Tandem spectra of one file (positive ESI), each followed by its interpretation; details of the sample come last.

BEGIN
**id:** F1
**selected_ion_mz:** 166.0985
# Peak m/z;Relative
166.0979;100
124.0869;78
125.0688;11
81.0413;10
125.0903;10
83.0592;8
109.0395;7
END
Best ion formula, uncertain: C8H12N3O+. This scan alone may not settle the call. It comes off at 8.2 min.
Peak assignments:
- 109.0395 = C5H5N2O+ (loss of C3H7N)
- 124.0869 = C6H10N3+ (loss of C2H2O)
- 166.0979 = C8H12N3O+ (precursor)

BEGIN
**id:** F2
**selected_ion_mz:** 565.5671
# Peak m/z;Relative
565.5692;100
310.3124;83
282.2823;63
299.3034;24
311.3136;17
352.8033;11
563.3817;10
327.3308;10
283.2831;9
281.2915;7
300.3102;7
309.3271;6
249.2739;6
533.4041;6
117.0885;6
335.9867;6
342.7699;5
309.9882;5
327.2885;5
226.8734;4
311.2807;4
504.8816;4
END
Composition C36H73N2O2+; not identified further. This scan alone may not settle the call. It comes off at 8.8 min.

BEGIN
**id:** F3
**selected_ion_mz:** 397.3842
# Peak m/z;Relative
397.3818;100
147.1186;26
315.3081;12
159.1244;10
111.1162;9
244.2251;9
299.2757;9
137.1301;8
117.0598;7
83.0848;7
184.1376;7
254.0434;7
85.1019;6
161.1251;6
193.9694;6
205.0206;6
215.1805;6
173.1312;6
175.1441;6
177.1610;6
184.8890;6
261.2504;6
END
Best ion formula, uncertain: C29H49+. This scan alone may not settle the call. It comes off at 8.2 min.

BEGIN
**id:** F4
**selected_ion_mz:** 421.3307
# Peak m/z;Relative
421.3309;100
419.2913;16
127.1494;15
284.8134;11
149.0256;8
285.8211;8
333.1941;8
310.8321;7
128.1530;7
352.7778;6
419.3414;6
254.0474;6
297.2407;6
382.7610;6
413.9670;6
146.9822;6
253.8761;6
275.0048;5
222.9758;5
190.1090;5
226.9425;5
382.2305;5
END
Best ion formula, uncertain: C26H45O4+. This scan alone may not settle the call. It comes off at 8.6 min.

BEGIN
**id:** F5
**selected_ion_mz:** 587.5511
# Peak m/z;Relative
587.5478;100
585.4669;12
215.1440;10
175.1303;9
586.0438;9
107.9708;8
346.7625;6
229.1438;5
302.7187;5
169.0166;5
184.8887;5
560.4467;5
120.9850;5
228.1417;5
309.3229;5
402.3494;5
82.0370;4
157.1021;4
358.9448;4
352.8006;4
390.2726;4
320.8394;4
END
Best ion formula, uncertain: C36H72N2NaO2+. This ion alone may not settle the call. It comes off at 8.8 min.

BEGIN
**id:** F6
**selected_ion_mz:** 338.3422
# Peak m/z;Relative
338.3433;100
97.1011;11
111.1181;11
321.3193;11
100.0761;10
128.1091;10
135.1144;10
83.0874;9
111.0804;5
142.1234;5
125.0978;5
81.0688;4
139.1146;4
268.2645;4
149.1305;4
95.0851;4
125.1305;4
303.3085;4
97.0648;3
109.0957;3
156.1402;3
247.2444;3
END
Probably FA 22:1 amide, C22H43NO, as [M+H]+. It comes off at 8.3 min.

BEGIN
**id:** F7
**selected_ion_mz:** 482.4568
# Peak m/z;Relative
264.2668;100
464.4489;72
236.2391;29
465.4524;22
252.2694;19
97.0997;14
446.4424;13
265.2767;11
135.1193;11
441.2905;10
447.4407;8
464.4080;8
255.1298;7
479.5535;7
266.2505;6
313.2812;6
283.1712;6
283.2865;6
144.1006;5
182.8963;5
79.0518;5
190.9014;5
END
Best ion formula, uncertain: C30H60NO3+. This ion alone may not settle the call. It comes off at 8.7 min.

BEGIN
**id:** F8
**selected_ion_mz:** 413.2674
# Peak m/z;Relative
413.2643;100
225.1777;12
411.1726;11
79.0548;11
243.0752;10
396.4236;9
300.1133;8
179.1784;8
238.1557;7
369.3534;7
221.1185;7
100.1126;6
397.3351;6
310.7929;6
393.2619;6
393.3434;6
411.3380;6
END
Best ion formula, uncertain: C24H38NaO4+. This scan alone may not settle the call. It comes off at 8.2 min.

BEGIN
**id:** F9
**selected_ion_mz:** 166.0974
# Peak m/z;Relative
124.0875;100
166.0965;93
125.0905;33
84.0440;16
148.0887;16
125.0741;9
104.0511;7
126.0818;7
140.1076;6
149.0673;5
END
Likely formula C8H11N3O ([M+H]+, ion C8H12N3O+). This scan alone may not settle the call. It comes off at 8.5 min.
Structure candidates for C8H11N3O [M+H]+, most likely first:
- N-(2,5-dimethylpyrimidin-4-yl)acetamide, CC(=O)Nc1nc(C)ncc1C (in silico), p=8%
- CC(=O)Nc1cnc(C)nc1C (in silico), p=4%
- CC(=O)Nc1nc(C)cnc1C (in silico), p=3%
- other, p=85%
Peak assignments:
- 84.0440 = C4H6NO+ (loss of C4H6N2)
- 124.0875 = C6H10N3+ (loss of C2H2O)
- 166.0965 = C8H12N3O+ (precursor)

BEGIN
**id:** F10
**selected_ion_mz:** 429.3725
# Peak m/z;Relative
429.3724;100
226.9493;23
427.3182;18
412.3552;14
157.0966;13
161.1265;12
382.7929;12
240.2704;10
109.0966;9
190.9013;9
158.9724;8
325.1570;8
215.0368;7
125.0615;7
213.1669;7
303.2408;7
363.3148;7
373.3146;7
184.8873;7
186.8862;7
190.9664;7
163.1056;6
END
Best ion formula, uncertain: C29H49O2+. This scan alone may not settle the call. It comes off at 8.4 min.

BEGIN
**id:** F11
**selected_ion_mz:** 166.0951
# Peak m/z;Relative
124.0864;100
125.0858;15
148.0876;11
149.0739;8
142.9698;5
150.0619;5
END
Likely formula C8H11N3O ([M+H]+, ion C8H12N3O+). It comes off at 8.3 min.
Structure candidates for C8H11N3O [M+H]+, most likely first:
- CC(=O)Nc1ccc(C)c(N)n1 (in silico), p=8%
- CC(=O)Nc1cc(C)cc(N)n1 (in silico), p=4%
- CC(=O)Nc1nc(N)ccc1C (in silico), p=3%
- other, p=85%
Peak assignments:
- 124.0864 = C6H10N3+ (loss of C2H2O)
- 148.0876 = C8H10N3+ (loss of H2O)

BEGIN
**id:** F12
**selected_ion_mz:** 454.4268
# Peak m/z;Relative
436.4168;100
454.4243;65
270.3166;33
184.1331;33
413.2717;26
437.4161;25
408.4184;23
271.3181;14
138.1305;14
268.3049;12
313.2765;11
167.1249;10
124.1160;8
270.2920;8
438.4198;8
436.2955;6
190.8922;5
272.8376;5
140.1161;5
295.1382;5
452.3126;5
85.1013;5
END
Composition C28H56NO3+; not identified further. This scan alone may not settle the call. It comes off at 8.2 min.
Peak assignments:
- 85.1013 = C6H13+
- 184.1331 = C10H18NO2+
- 270.3166 = C18H40N+ (loss of C10H16O3)
- 408.4184 = C27H54NO+ (loss of CH2O2)
- 436.4168 = C28H54NO2+ (loss of H2O)
- 454.4243 = C28H56NO3+ (precursor)

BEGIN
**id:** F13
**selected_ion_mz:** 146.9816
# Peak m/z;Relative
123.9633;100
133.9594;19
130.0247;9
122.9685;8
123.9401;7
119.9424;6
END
Reads as inorganic or metal-containing ion. It comes off at 8.4 min.

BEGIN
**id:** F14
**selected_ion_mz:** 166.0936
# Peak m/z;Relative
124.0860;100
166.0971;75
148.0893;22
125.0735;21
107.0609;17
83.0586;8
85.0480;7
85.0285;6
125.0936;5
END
No confident formula. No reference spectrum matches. It comes off at 8.1 min.

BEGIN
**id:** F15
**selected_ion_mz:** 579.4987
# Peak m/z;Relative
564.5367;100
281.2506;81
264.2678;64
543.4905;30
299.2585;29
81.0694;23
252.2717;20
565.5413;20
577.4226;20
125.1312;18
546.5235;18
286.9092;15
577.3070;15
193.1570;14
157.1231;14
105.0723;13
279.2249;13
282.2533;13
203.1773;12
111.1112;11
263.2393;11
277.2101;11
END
Composition C36H67O5+; not identified further. This scan alone may not settle the call. Much of the strong signal is not assigned to this ion. It comes off at 8.7 min.

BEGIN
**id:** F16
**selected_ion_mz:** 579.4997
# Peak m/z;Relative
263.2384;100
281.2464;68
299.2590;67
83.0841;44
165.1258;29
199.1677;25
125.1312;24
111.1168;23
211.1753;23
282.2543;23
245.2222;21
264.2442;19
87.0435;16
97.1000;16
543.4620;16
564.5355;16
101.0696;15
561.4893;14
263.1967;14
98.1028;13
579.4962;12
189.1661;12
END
Composition C36H67O5+; not identified further. It comes off at 8.7 min.

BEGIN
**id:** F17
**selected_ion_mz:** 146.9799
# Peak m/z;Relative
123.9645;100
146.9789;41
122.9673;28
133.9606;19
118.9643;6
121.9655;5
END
Reads as inorganic or metal-containing ion. It comes off at 8.6 min.

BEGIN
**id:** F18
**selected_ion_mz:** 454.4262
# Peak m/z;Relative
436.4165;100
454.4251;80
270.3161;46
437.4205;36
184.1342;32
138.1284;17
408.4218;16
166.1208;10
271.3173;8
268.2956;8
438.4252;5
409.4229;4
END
Composition C28H56NO3+; not identified further. This scan alone may not settle the call. It comes off at 8.2 min.
Structure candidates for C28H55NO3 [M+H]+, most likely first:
- 10-(octadecylamino)-10-oxodecanoic acid, CCCCCCCCCCCCCCCCCCNC(=O)CCCCCCCCC(=O)O, p=12%
- other, p=88%
Peak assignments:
- 138.1284 = C9H16N+
- 184.1342 = C10H18NO2+
- 270.3161 = C18H40N+ (loss of C10H16O3)
- 408.4218 = C27H54NO+ (loss of CH2O2)
- 436.4165 = C28H54NO2+ (loss of H2O)
- 454.4251 = C28H56NO3+ (precursor)

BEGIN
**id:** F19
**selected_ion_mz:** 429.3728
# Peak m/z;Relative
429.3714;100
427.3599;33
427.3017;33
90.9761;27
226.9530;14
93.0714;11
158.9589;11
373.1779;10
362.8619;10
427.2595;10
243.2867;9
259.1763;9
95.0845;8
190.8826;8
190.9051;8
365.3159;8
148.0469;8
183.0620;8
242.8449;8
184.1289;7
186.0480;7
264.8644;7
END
Composition C29H49O2+; not identified further. This scan alone may not settle the call. It comes off at 8.4 min.

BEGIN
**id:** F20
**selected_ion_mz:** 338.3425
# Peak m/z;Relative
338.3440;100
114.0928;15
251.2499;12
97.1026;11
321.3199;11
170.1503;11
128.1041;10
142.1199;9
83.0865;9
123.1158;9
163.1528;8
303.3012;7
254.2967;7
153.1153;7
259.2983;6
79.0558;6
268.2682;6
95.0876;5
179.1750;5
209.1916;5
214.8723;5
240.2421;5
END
Composition C22H44NO+; not identified further. It comes off at 8.2 min.

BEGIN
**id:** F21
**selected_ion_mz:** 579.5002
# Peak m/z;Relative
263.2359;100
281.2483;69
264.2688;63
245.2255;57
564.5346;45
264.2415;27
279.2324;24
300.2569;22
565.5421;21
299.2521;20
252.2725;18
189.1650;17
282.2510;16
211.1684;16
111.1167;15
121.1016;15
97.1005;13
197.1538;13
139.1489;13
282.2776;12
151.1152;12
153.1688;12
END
Best ion formula, uncertain: C36H67O5+. It comes off at 8.7 min.
Structure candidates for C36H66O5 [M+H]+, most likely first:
- CCCCCCC(O)CC=CCCCCCCCC(=O)OC(CC=CCCCCCCCC(=O)O)CCCCCC, p=12%
- CCCCCC=CCCC(CCCCCCCC(=O)O)OC(CCC=CCCCCC)CCCCCCCC(=O)O, p=8%
- CCCCCCC(CC=CCCCCCCCC(=O)O)OC(CC=CCCCCCCCC(=O)O)CCCCCC, p=6%
- CCCCCC=CCC(CCCCCCCCC(=O)O)OC(CC=CCCCCC)CCCCCCCCC(=O)O, p=5%
- CCCCCCC(O)CC=CCCCCCCCC(=O)OC(=O)CCCCCCCC=CCC(O)CCCCCC, p=4%
- other, p=65%
Peak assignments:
- 97.1005 = C7H13+
- 111.1167 = C8H15+
- 121.1016 = C9H13+
- 139.1489 = C10H19+
- 197.1538 = C12H21O2+
- 211.1684 = C13H23O2+
- 245.2255 = C18H29+
- 263.2359 = C18H31O+
- 279.2324 = C18H31O2+
- 281.2483 = C18H33O2+

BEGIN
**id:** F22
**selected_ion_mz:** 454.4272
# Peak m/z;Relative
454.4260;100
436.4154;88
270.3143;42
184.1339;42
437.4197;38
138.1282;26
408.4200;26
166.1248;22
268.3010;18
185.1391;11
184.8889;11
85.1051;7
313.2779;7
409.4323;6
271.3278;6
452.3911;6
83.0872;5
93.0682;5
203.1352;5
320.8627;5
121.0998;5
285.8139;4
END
Composition C28H56NO3+; not identified further. This scan alone may not settle the call. It comes off at 8.2 min.
Structure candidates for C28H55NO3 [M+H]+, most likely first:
- 10-(octadecylamino)-10-oxodecanoic acid, CCCCCCCCCCCCCCCCCCNC(=O)CCCCCCCCC(=O)O, p=12%
- other, p=88%
Peak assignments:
- 138.1282 = C9H16N+
- 184.1339 = C10H18NO2+
- 268.3010 = C18H38N+ (loss of C10H18O3)
- 270.3143 = C18H40N+ (loss of C10H16O3)
- 408.4200 = C27H54NO+ (loss of CH2O2)
- 436.4154 = C28H54NO2+ (loss of H2O)
- 454.4260 = C28H56NO3+ (precursor)

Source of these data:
Species: Homo sapiens
Acquired on: impact
Material: feces
Time: day 6
Extract: ethanol-water (9:1)
Method: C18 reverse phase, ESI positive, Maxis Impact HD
Clinical group: healthy
Project: Malawi Legume Study
Tags: Stool, metabolomics
Repository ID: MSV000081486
